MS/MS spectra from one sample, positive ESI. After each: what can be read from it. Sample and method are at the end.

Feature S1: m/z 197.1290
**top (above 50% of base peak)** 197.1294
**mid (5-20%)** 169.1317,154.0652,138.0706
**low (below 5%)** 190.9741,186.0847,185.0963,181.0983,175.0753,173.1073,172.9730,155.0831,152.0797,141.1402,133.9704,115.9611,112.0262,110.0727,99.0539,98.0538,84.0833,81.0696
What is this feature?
Ion formula probably C10H17N2O2+. Observed at 4.3 min.

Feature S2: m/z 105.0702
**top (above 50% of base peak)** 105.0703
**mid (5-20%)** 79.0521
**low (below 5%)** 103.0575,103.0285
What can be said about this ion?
Composition C8H9+; not identified further. This scan alone may not settle the call. Observed at 4.4 min.

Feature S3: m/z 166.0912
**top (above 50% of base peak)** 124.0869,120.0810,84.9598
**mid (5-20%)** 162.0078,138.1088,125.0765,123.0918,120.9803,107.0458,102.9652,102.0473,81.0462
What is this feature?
Unknown. Observed at 4.4 min.

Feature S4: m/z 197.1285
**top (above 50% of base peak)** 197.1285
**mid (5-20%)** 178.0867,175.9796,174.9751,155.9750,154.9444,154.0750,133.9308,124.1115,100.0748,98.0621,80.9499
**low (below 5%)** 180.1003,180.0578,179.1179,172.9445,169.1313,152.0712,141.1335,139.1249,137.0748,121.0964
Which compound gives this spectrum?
C10H17N2O2+; most likely C10H16N2O2 as [M+H]+. No structure assigned. Observed at 4.9 min.

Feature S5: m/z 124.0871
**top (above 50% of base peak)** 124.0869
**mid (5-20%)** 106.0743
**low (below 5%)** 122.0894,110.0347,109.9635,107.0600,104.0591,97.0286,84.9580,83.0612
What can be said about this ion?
Composition C6H10N3+; not identified further. Observed at 4.7 min.

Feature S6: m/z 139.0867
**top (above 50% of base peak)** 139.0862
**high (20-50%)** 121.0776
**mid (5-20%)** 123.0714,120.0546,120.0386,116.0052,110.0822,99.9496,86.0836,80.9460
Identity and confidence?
Composition C7H11N2O+; not identified further. This scan alone may not settle the call. Observed at 4.4 min.

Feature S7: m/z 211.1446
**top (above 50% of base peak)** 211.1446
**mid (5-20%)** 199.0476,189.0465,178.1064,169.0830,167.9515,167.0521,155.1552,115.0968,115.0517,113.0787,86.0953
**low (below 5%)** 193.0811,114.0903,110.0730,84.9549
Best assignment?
C11H19N2O2+; most likely C11H18N2O2 as [M+H]+. No structure assigned. Observed at 4.8 min.

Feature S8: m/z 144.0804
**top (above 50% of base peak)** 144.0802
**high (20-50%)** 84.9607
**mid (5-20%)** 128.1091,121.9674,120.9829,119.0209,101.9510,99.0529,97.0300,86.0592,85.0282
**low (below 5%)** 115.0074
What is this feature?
Ion formula probably C10H10N+. This scan alone may not settle the call. Observed at 4.4 min.

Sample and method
Species: Escherichia coli
Instrument: maXis 4G
Study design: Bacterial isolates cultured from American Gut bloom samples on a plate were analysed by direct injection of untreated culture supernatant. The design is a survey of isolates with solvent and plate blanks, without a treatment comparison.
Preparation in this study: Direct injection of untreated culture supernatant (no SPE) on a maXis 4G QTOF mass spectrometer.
Extract: untreated, no SPE
Material: culture supernatant
Method: direct injection, maXis 4G
Setting: American Gut bloom isolates
Study: AMG Bloom Attack untreated supernatant
Tags: bloom, bacteria, cultures
